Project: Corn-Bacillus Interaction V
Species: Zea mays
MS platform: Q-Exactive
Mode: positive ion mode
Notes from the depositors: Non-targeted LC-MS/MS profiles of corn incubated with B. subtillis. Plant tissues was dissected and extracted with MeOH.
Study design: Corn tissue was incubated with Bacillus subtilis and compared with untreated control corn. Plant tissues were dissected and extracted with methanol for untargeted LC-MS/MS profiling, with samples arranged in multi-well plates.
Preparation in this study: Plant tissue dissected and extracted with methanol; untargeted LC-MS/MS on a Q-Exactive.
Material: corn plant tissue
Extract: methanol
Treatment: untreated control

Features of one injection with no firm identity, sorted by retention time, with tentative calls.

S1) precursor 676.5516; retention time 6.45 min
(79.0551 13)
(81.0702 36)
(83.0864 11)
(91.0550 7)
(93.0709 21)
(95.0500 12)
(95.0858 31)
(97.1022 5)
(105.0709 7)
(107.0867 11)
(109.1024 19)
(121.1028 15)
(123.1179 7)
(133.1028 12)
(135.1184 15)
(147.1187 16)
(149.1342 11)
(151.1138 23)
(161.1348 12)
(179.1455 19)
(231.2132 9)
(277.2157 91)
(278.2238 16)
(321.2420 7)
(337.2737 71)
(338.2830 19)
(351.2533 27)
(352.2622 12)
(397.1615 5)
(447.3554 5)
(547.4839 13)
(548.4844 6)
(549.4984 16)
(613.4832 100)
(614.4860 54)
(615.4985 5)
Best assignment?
Best ion formula, uncertain: C41H74NO6+.
Peak assignments: m/z 79.0551 C6H7+; m/z 81.0702 C6H9+; m/z 83.0864 C6H11+; m/z 91.0550 C7H7+; m/z 93.0709 C7H9+; m/z 95.0500 C6H7O+; m/z 95.0858 C7H11+; m/z 97.1022 C7H13+; m/z 105.0709 C8H9+; m/z 107.0867 C8H11+; m/z 123.1179 C9H15+; m/z 277.2157 C18H29O2+; m/z 278.2238 C18H30O2+•; m/z 321.2420 C20H33O3+; m/z 337.2737 C21H37O3+; m/z 338.2830 C24H36N+; m/z 351.2533 C21H35O4+; m/z 352.2622 C24H34NO+; m/z 547.4839 C39H63O+; m/z 613.4832 C39H65O5+ loss of C2H9NO; m/z 615.4985 C39H67O5+ loss of C2H7NO

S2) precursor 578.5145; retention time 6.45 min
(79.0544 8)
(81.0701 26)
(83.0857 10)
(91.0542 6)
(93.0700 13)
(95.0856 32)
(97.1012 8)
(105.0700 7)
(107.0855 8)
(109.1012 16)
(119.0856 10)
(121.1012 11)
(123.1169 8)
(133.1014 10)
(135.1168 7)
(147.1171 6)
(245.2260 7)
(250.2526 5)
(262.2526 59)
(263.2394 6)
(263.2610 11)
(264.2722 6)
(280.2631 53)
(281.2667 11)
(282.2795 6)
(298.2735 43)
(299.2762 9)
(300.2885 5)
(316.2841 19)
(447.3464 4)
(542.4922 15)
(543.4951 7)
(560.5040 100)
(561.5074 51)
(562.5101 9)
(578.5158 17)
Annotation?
Likely formula C36H67NO4 ([M+H]+, ion C36H68NO4+).
Peak assignments: m/z 79.0544 C6H7+; m/z 81.0701 C6H9+; m/z 83.0857 C6H11+; m/z 91.0542 C7H7+; m/z 93.0700 C7H9+; m/z 95.0856 C7H11+; m/z 97.1012 C7H13+; m/z 105.0700 C8H9+; m/z 107.0855 C8H11+; m/z 109.1012 C8H13+; m/z 119.0856 C9H11+; m/z 121.1012 C9H13+; m/z 123.1169 C9H15+; m/z 133.1014 C10H13+; m/z 135.1168 C10H15+; m/z 147.1171 C11H15+; m/z 245.2260 C18H29+; m/z 250.2526 C17H32N+; m/z 262.2526 C18H32N+; m/z 280.2631 C18H34NO+; m/z 282.2795 C18H36NO+; m/z 298.2735 C18H36NO2+; m/z 300.2885 C18H38NO2+; m/z 316.2841 C18H38NO3+; m/z 542.4922 C36H64NO2+ loss of 2 H2O; m/z 560.5040 C36H66NO3+ loss of H2O; m/z 578.5158 precursor

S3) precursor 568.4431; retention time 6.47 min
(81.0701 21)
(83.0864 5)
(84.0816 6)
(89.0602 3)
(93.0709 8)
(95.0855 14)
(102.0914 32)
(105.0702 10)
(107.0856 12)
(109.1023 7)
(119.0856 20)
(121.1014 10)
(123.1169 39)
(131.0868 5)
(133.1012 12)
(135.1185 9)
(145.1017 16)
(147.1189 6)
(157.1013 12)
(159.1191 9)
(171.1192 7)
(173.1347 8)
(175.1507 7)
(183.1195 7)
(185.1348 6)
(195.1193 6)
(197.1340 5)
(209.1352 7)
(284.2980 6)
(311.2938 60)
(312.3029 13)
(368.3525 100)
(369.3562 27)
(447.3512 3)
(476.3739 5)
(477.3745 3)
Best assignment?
Small ions: 157.1013 C12H13+, 145.1017 C11H13+, 133.1012 C10H13+, 123.1169 C9H15+, 121.1014 C9H13+, 119.0856 C9H11+, 109.1023 C8H13+, 107.0856 C8H11+, 105.0702 C8H9+, 95.0855 C7H11+, 93.0709 C7H9+, 84.0816 C5H10N+, 83.0864 C6H11+, 81.0701 C6H9+.

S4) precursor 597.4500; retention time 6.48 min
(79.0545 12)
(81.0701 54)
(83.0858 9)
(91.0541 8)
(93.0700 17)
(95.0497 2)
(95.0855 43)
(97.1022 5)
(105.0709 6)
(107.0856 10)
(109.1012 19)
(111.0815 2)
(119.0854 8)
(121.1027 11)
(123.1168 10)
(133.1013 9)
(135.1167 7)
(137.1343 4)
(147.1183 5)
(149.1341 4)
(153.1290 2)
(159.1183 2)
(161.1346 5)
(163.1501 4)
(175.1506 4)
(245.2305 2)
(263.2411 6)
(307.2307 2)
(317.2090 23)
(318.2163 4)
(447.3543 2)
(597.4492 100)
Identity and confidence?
Best ion formula, uncertain: C36H62NaO5+.
Ranked candidates for C36H62O5 [M+Na]+: CCCCCC=CCC=CCCCCCCCC(=O)OOOC(=O)CCCCCCCC=CCC=CCCCCC (0.27); not listed (0.73)
Peak assignments: m/z 79.0545 C6H7+; m/z 81.0701 C6H9+; m/z 83.0858 C6H11+; m/z 91.0541 C7H7+; m/z 93.0700 C7H9+; m/z 95.0855 C7H11+; m/z 97.1022 C7H13+; m/z 105.0709 C8H9+; m/z 107.0856 C8H11+; m/z 109.1012 C8H13+; m/z 119.0854 C9H11+; m/z 123.1168 C9H15+; m/z 133.1013 C10H13+; m/z 135.1167 C10H15+; m/z 597.4492 precursor

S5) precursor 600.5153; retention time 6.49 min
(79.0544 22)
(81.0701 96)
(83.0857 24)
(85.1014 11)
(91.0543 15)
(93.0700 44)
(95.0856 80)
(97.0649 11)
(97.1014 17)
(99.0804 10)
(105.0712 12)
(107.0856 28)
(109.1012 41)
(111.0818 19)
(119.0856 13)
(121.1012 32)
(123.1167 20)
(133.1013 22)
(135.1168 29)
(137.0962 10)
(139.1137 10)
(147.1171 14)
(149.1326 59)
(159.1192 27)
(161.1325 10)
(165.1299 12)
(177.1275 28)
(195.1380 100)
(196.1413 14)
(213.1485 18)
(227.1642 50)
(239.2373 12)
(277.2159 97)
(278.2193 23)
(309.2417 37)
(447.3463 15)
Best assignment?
Best ion formula, uncertain: C35H70NO6+.
Peak assignments: m/z 79.0544 C6H7+; m/z 81.0701 C6H9+; m/z 83.0857 C6H11+; m/z 85.1014 C6H13+; m/z 91.0543 C7H7+; m/z 93.0700 C7H9+; m/z 95.0856 C7H11+; m/z 97.0649 C6H9O+; m/z 97.1014 C7H13+; m/z 99.0804 C6H11O+; m/z 107.0856 C8H11+; m/z 109.1012 C8H13+; m/z 119.0856 C9H11+; m/z 121.1012 C9H13+; m/z 123.1167 C9H15+; m/z 133.1013 C10H13+; m/z 135.1168 C10H15+; m/z 137.0962 C9H13O+; m/z 147.1171 C11H15+; m/z 149.1326 C11H17+; m/z 161.1325 C12H17+; m/z 177.1275 C12H17O+; m/z 195.1380 C12H19O2+; m/z 213.1485 C12H21O3+; m/z 227.1642 C13H23O3+; m/z 239.2373 C16H31O+; m/z 277.2159 C18H29O2+; m/z 309.2417 C19H33O3+

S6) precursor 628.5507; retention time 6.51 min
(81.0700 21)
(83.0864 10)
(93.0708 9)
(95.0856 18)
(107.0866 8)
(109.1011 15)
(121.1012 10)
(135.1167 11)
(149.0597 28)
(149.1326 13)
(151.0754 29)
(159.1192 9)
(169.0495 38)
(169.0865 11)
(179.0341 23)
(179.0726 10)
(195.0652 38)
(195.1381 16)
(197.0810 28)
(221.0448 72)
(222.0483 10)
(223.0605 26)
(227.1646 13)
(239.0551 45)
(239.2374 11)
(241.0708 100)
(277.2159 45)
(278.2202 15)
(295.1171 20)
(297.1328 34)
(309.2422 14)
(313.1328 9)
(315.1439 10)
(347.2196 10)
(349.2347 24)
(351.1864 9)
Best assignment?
Small ions: 149.1326 C11H17+, 135.1167 C10H15+, 121.1012 C9H13+, 109.1011 C8H13+, 107.0866 C8H11+, 95.0856 C7H11+, 93.0708 C7H9+, 83.0864 C6H11+, 81.0700 C6H9+.

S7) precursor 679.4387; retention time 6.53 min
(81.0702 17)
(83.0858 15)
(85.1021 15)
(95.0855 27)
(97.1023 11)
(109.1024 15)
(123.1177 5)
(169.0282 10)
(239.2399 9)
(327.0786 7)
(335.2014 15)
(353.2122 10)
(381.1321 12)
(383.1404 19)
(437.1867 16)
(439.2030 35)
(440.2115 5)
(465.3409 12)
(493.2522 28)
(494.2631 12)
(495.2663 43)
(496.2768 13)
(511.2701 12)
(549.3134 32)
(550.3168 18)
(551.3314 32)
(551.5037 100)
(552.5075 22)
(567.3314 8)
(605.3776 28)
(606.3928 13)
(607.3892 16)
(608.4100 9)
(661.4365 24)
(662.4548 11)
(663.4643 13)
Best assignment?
Small ions: 123.1177 C9H15+, 97.1023 C7H13+, 95.0855 C7H11+, 85.1021 C6H13+, 83.0858 C6H11+, 81.0702 C6H9+.

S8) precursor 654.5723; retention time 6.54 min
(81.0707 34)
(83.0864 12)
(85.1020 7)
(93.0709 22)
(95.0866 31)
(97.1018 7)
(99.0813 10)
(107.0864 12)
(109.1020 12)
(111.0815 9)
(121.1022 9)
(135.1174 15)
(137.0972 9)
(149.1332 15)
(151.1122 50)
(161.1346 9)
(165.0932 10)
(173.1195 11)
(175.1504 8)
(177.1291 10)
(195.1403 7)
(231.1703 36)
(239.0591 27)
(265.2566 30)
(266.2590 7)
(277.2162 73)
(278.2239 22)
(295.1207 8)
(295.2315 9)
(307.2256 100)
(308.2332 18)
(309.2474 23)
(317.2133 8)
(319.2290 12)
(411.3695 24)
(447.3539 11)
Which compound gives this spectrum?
Small ions: 151.1122 C10H15O+, 149.1332 C11H17+, 137.0972 C9H13O+, 135.1174 C10H15+, 121.1022 C9H13+, 111.0815 C7H11O+, 109.1020 C8H13+, 107.0864 C8H11+, 99.0813 C6H11O+, 97.1018 C7H13+, 95.0866 C7H11+, 93.0709 C7H9+, 85.1020 C6H13+, 83.0864 C6H11+, 81.0707 C6H9+.

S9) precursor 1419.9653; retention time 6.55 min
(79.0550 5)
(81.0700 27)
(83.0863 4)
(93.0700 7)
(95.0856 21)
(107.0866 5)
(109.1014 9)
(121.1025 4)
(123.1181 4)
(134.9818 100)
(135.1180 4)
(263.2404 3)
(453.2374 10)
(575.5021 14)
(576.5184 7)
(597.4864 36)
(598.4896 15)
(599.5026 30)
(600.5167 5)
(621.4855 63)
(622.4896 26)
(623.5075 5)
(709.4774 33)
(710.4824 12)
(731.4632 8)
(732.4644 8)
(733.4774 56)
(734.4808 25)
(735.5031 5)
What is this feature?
Small ions: 109.1014 C8H13+, 107.0866 C8H11+, 95.0856 C7H11+, 93.0700 C7H9+, 81.0700 C6H9+, 79.0550 C6H7+.

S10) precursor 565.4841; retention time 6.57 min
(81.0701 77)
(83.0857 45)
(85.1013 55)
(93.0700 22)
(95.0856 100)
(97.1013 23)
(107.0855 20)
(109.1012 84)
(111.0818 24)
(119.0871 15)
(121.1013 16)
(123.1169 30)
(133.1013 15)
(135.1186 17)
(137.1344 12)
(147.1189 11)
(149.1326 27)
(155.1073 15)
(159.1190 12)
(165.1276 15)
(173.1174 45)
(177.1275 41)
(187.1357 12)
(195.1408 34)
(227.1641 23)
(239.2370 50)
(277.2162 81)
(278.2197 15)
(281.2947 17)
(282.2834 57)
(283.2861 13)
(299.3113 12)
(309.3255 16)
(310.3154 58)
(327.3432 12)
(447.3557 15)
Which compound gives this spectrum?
Small ions: 155.1073 C9H15O2+, 149.1326 C11H17+, 133.1013 C10H13+, 123.1169 C9H15+, 121.1013 C9H13+, 109.1012 C8H13+, 107.0855 C8H11+, 97.1013 C7H13+, 95.0856 C7H11+, 93.0700 C7H9+, 85.1013 C6H13+, 83.0857 C6H11+, 81.0701 C6H9+. Ranked ion formulas (unconfirmed): C35H65O5+ 0.28.

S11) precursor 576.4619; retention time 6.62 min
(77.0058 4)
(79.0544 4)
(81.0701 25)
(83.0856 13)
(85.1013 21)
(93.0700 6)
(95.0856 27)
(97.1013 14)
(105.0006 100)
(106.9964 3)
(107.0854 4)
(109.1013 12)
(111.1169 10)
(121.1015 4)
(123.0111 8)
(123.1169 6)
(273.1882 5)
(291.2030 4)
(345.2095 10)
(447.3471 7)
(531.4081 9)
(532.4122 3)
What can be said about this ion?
Likely formula C32H62O5S ([M+NH4]+, ion C32H66NO5S+). Likely class: Carboxylic acids and derivatives.
Ranked candidates for C32H62O5S [M+NH4]+: CCCCCCCCCCCCCCOC(=O)CCS(=O)CCC(=O)OCCCCCCCCCCCC (in silico) (0.19); not listed (0.81)
Peak assignments: m/z 77.0058 C2H5OS+; m/z 81.0701 C6H9+; m/z 83.0856 C6H11+; m/z 85.1013 C6H13+; m/z 93.0700 C7H9+; m/z 95.0856 C7H11+; m/z 97.1013 C7H13+; m/z 105.0006 C3H5O2S+; m/z 107.0854 C8H11+; m/z 109.1013 C8H13+; m/z 111.1169 C8H15+; m/z 123.0111 C3H7O3S+; m/z 123.1169 C9H15+; m/z 273.1882 C15H29O2S+; m/z 531.4081 C30H59O5S+ loss of C2H7N

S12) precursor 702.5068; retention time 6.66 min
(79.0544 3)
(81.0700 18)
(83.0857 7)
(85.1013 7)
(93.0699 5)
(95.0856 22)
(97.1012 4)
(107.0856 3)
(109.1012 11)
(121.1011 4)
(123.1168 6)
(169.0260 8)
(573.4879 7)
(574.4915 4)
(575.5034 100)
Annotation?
Best ion formula, uncertain: C38H73NO8P+.
Ranked candidates for C38H69O8P [M+NH4]+: CCC=CCC=CCC=CCCCCCCCC(=O)OC(COC(=O)CCCCCCCCCCCCCCC)COP(=O)(O)OC (0.13); not listed (0.87)
Peak assignments: m/z 81.0700 C6H9+; m/z 83.0857 C6H11+; m/z 85.1013 C6H13+; m/z 93.0699 C7H9+; m/z 95.0856 C7H11+; m/z 97.1012 C7H13+; m/z 109.1012 C8H13+; m/z 121.1011 C9H13+; m/z 123.1168 C9H15+; m/z 169.0260 C4H10O5P+; m/z 573.4879 C37H65O4+; m/z 575.5034 C37H67O4+

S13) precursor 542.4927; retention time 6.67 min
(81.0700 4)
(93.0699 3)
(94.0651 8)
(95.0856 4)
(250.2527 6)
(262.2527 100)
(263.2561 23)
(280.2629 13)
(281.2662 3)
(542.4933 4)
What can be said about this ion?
Tentatively the lipid Cer 36:4;O2 (C36H65NO3, [M+H-H2O]+).
Peak assignments: m/z 81.0700 C6H9+; m/z 94.0651 C6H8N+; m/z 95.0856 C7H11+; m/z 250.2527 C17H32N+; m/z 262.2527 C18H32N+; m/z 280.2629 C18H34NO+; m/z 542.4933 precursor

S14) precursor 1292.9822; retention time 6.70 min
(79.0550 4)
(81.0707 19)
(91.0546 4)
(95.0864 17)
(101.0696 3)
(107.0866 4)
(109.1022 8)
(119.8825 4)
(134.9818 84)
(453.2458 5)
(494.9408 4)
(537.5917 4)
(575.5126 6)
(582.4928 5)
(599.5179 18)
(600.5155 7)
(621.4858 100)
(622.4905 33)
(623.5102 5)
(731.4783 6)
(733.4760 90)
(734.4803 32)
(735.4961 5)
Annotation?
Small ions: 109.1022 C8H13+, 95.0864 C7H11+, 81.0707 C6H9+.

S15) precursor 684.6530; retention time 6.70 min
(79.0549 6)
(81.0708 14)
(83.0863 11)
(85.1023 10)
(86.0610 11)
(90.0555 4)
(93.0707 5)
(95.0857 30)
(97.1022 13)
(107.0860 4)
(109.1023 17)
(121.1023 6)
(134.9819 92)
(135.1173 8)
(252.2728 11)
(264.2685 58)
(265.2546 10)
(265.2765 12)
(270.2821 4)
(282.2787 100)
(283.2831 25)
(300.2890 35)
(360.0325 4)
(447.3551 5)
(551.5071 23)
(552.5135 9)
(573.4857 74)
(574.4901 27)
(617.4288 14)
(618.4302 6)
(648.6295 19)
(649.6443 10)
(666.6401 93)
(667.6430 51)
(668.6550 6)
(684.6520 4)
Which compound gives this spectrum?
Likely formula C42H85NO5 ([M+H]+, ion C42H86NO5+).
Peak assignments: m/z 79.0549 C6H7+; m/z 81.0708 C6H9+; m/z 83.0863 C6H11+; m/z 85.1023 C6H13+; m/z 86.0610 C4H8NO+; m/z 90.0555 C3H8NO2+; m/z 93.0707 C7H9+; m/z 95.0857 C7H11+; m/z 97.1022 C7H13+; m/z 107.0860 C8H11+; m/z 109.1023 C8H13+; m/z 121.1023 C9H13+; m/z 135.1173 C10H15+; m/z 264.2685 C18H34N+; m/z 282.2787 C18H36NO+; m/z 300.2890 C18H38NO2+; m/z 648.6295 C42H82NO3+ loss of 2 H2O; m/z 666.6401 C42H84NO4+ loss of H2O; m/z 684.6520 precursor

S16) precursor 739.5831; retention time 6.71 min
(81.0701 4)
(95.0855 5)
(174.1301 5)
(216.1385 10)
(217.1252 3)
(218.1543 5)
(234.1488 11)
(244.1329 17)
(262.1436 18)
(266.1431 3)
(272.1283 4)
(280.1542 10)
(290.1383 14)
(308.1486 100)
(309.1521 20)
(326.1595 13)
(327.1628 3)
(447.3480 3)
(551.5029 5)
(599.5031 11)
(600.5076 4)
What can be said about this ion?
Ranked ion formulas (unconfirmed): C42H79N2O8+ 0.12.
